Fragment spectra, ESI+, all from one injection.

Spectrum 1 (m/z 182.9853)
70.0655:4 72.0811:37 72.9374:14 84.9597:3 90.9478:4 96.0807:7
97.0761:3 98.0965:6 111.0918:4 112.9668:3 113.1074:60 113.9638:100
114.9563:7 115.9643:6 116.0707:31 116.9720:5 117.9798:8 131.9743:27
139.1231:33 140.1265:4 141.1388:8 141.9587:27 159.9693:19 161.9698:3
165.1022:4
Likely inorganic or metal-containing ion. (p = 0.80). Eluted at 323 s.

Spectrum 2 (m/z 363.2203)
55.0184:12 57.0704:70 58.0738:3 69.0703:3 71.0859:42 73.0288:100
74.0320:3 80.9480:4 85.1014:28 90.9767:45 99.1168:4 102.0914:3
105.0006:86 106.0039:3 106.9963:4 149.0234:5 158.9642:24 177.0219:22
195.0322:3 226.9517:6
Best ion formula, uncertain: C18H35O5S+. (p = 0.80). Eluted at 323 s.
Annotated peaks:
- m/z 177.0219 C6H9O4S+
- m/z 105.0006 C3H5O2S+
- m/z 99.1168 C7H15+
- m/z 85.1014 C6H13+
- m/z 73.0288 C3H5O2+
- m/z 71.0859 C5H11+
- m/z 57.0704 C4H9+
- m/z 55.0184 C3H3O+
Structure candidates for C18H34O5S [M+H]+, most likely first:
- CCCCCCCCCCCCOC(=O)CCS(=O)CCC(=O)O (in silico): 17%
- other: 83%

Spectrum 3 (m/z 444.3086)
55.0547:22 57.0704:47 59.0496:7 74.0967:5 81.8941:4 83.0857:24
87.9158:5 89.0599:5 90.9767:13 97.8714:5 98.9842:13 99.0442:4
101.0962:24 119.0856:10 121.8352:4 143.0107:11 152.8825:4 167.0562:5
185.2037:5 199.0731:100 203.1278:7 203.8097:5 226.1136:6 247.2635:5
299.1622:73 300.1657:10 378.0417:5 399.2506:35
Ion C20H47NO7P+, likely [M+NH4]+ of C20H43O7P; structure open. (p = 0.86). Eluted at 324 s.
Annotated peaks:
- m/z 399.2506 C18H40O7P+ (loss of C2H7N)
- m/z 299.1622 C12H28O6P+
- m/z 203.1278 C10H19O4+
- m/z 199.0731 C6H16O5P+
- m/z 143.0107 C2H8O5P+
- m/z 119.0856 C9H11+
- m/z 101.0962 C6H13O+
- m/z 99.0442 C5H7O2+
- m/z 98.9842 H4O4P+
- m/z 89.0599 C4H9O2+
- m/z 83.0857 C6H11+
- m/z 59.0496 C3H7O+
- m/z 57.0704 C4H9+
- m/z 55.0547 C4H7+

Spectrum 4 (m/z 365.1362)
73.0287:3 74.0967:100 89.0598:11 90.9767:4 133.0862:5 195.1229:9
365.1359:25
The ion is C20H22NaO5+. This ion alone may not settle the call. Some main peaks are unassigned, so the spectrum may be mixed. Eluted at 325 s.

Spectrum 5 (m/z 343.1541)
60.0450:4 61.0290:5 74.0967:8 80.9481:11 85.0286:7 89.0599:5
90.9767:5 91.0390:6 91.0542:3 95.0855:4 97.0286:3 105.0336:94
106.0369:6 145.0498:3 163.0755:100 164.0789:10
[M+H]+ of C20H22O5; best candidate, uncertain: Di(propylene glycol) dibenzoate, CC(COCC(C)OC(=O)c1ccccc1)OC(=O)c1ccccc1. (p = 0.58). Eluted at 329 s.
Annotated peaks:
- m/z 163.0755 C10H11O2+
- m/z 105.0336 C7H5O+
- m/z 95.0855 C7H11+
- m/z 91.0390 C3H7O3+
- m/z 85.0286 C4H5O2+
- m/z 61.0290 C2H5O2+
Structure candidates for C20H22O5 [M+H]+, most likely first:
- Di(propylene glycol) dibenzoate, CC(COCC(C)OC(=O)c1ccccc1)OC(=O)c1ccccc1: 58%
- 2-(2-benzoyloxypropoxy)propyl benzoate, CC(COC(=O)c1ccccc1)OCC(C)OC(=O)c1ccccc1: 11%
- 3-(3-benzoyloxypropoxy)propyl benzoate, O=C(OCCCOCCCOC(=O)c1ccccc1)c1ccccc1: 10%
- 2-(1-benzoyloxypropan-2-yloxy)propyl benzoate, CC(COC(=O)c1ccccc1)OC(C)COC(=O)c1ccccc1: 9%
- other: 12%

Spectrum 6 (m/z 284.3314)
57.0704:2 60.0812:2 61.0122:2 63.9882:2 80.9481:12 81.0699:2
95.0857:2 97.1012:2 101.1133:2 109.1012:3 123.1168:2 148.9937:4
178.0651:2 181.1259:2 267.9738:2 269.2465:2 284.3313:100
Best ion formula, uncertain: C19H42N+. This scan alone may not settle the call. Eluted at 331 s.

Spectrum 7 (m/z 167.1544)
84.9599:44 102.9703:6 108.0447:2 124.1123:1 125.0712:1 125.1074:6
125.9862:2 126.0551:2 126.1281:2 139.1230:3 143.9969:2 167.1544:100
Best ion formula, uncertain: C10H19N2+. Possibly formed in the source. Eluted at 331 s.

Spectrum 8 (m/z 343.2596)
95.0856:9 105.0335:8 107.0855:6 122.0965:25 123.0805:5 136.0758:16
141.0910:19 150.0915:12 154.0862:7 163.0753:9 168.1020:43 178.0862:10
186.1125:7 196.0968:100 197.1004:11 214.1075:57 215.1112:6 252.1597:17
Ion C18H35N2O4+, likely [M+NH4]+ of C18H31NO4; structure open. (p = 0.99). Eluted at 332 s.
Annotated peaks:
- m/z 214.1075 C10H16NO4+
- m/z 186.1125 C9H16NO3+
- m/z 178.0862 C10H12NO2+
- m/z 168.1020 C9H14NO2+
- m/z 163.0753 C10H11O2+
- m/z 154.0862 C8H12NO2+
- m/z 150.0915 C9H12NO+
- m/z 141.0910 C8H13O2+
- m/z 136.0758 C8H10NO+
- m/z 123.0805 C8H11O+
- m/z 122.0965 C8H12N+
- m/z 107.0855 C8H11+
- m/z 105.0335 C7H5O+
- m/z 95.0856 C7H11+

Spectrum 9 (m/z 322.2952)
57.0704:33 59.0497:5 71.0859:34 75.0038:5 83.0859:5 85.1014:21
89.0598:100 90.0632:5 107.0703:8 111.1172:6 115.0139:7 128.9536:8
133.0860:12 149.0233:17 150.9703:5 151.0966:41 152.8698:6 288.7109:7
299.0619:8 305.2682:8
Likely 2-[2-(2-undecoxyethoxy)ethoxy]ethanol, CCCCCCCCCCCOCCOCCOCCO or a close isomer (C17H36O4, [M+NH4]+). (p = 0.70). Eluted at 333 s.
Annotated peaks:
- m/z 305.2682 C17H37O4+ (loss of NH3)
- m/z 151.0966 C6H15O4+
- m/z 111.1172 C8H15+
- m/z 107.0703 C4H11O3+
- m/z 85.1014 C6H13+
- m/z 83.0859 C6H11+
- m/z 71.0859 C5H11+
- m/z 59.0497 C3H7O+
- m/z 57.0704 C4H9+
Structure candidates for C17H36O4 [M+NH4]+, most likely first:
- 2-[2-(2-undecoxyethoxy)ethoxy]ethanol, CCCCCCCCCCCOCCOCCOCCO: 70%
- other: 30%

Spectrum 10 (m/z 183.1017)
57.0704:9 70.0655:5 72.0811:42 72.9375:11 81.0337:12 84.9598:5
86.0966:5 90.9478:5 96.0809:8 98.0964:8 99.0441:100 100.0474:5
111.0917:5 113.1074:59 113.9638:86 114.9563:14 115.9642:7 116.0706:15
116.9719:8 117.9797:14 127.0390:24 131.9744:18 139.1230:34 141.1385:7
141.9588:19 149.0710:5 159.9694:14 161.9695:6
Likely inorganic or metal-containing ion. This scan alone may not settle the call. (p = 0.78). Eluted at 334 s.

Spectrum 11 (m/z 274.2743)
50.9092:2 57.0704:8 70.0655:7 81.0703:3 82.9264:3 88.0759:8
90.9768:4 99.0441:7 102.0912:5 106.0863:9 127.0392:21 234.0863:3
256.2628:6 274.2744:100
The ion is C16H36NO2+. Likely class: Fatty Acyls. (p = 1.00). Eluted at 338 s.
Annotated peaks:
- m/z 274.2744 C16H36NO2+ (precursor)
- m/z 256.2628 C16H34NO+ (loss of H2O)
- m/z 81.0703 C6H9+
- m/z 57.0704 C4H9+

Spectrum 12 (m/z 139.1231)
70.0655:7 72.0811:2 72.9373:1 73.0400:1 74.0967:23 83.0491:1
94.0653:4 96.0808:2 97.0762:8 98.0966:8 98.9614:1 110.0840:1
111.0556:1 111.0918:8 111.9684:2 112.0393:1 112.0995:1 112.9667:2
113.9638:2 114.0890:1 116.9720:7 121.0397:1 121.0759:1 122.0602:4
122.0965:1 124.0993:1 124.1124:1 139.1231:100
Best ion formula, uncertain: C8H15N2+. (p = 0.88). Eluted at 338 s.
Annotated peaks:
- m/z 139.1231 C8H15N2+ (precursor)
- m/z 122.0965 C8H12N+ (loss of NH3)
- m/z 111.0918 C6H11N2+ (loss of C2H4)
- m/z 98.0966 C6H12N+ (loss of C2H3N)
- m/z 97.0762 C5H9N2+ (loss of C3H6)
- m/z 96.0808 C6H10N+ (loss of C2H5N)
- m/z 94.0653 C6H8N+ (loss of C2H7N)
- m/z 74.0967 C4H12N+ (loss of C4H3N)
- m/z 72.0811 C4H10N+ (loss of C4H5N)
- m/z 70.0655 C4H8N+ (loss of C4H7N)

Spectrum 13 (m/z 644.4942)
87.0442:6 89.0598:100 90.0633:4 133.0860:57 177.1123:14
Ion C32H70NO11+, likely [M+NH4]+ of C32H66O11; structure open. (p = 0.89). Eluted at 339 s.
Annotated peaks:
- m/z 177.1123 C8H17O4+
- m/z 133.0860 C6H13O3+
- m/z 89.0598 C4H9O2+
- m/z 87.0442 C4H7O2+
Structure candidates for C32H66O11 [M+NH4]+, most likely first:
- CCCCCCCCCCCCOCCOCCOCCOCCOCCOCCOCCOCCOCCOCCO: 37%
- CC(C)CC(C)CC(CC(C)C)OCCOCCOCCOCCOCCOCCOCCOCCOCCOCCO: 6%
- CCCCCCCCCCC(C)OCCOCCOCCOCCOCCOCCOCCOCCOCCOCCO (in silico): 4%
- other: 53%

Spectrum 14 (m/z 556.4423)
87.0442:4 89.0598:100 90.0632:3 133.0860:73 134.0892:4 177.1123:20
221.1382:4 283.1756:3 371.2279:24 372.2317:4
Likely Octaethylene glycol monododecyl ether, CCCCCCCCCCCCOCCOCCOCCOCCOCCOCCOCCOCCO or a close isomer (C28H58O9, [M+NH4]+). (p = 0.74). Eluted at 341 s.
Annotated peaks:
- m/z 371.2279 C16H35O9+
- m/z 177.1123 C8H17O4+
- m/z 133.0860 C6H13O3+
- m/z 89.0598 C4H9O2+
- m/z 87.0442 C4H7O2+
Structure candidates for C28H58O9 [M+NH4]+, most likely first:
- Octaethylene glycol monododecyl ether, CCCCCCCCCCCCOCCOCCOCCOCCOCCOCCOCCOCCO: 74%
- other: 26%

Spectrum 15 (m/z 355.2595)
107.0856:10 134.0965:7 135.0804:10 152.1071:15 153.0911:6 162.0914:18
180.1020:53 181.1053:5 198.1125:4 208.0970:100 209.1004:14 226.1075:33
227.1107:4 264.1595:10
Ion C19H35N2O4+, likely [M+NH4]+ of C19H31NO4; structure open. (p = 0.90). Eluted at 342 s.
Annotated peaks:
- m/z 226.1075 C11H16NO4+
- m/z 180.1020 C10H14NO2+
- m/z 162.0914 C10H12NO+
- m/z 153.0911 C9H13O2+
- m/z 152.1071 C9H14NO+
- m/z 135.0804 C9H11O+
- m/z 134.0965 C9H12N+
- m/z 107.0856 C8H11+

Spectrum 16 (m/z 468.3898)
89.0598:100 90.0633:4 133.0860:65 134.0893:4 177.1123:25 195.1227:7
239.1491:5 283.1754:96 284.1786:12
Ion C24H54NO7+, likely [M+NH4]+ of C24H50O7; structure open. Likely class: Organooxygen compounds. (p = 0.84). Eluted at 342 s.
Annotated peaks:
- m/z 283.1754 C12H27O7+
- m/z 239.1491 C10H23O6+
- m/z 195.1227 C8H19O5+
Structure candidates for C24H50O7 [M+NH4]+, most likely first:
- Hexaethylene glycol monododecyl ether, CCCCCCCCCCCCOCCOCCOCCOCCOCCOCCO: 38%
- CCCCCCCCCCC(C)OCCOCCOCCOCCOCCOCCO (in silico): 5%
- other: 57%

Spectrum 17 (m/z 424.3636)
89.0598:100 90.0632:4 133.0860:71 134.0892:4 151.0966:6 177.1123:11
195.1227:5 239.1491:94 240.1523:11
Likely Laureth-5, CCCCCCCCCCCCOCCOCCOCCOCCOCCO or a close isomer (C22H46O6, [M+NH4]+). Likely class: Organooxygen compounds. (p = 0.78). Eluted at 344 s.
Annotated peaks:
- m/z 239.1491 C10H23O6+
- m/z 195.1227 C8H19O5+
- m/z 151.0966 C6H15O4+
Structure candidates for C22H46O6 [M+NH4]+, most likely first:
- Laureth-5, CCCCCCCCCCCCOCCOCCOCCOCCOCCO: 49%
- CCCCCCCCCCC(C)OCCOCCOCCOCCOCCO: 17%
- CCCCCCCCCC(CC)OCCOCCOCCOCCOCCO: 9%
- CCCCCCCC(CCCC)OCCOCCOCCOCCOCCO: 4%
- other: 21%

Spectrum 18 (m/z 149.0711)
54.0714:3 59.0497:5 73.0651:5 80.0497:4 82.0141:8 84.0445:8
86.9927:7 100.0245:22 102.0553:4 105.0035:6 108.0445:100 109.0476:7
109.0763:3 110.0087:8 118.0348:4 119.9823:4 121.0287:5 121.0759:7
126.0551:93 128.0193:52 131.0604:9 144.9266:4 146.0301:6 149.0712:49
Best ion formula, uncertain: C8H9N2O+. Eluted at 344 s.

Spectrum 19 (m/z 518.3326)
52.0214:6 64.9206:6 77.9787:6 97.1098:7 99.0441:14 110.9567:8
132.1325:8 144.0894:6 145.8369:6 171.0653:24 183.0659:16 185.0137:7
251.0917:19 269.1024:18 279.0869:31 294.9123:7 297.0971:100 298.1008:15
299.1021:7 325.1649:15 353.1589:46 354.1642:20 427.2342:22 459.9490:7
Best ion formula, uncertain: C26H48NO9+. This scan alone may not settle the call. Some main peaks are unassigned, so the spectrum may be mixed. Eluted at 345 s.

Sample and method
Sample origin: Homo sapiens
Acquired on: Q Exactive
Study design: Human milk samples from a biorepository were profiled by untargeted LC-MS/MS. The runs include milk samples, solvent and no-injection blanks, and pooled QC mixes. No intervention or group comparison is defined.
Material: human milk
Accession: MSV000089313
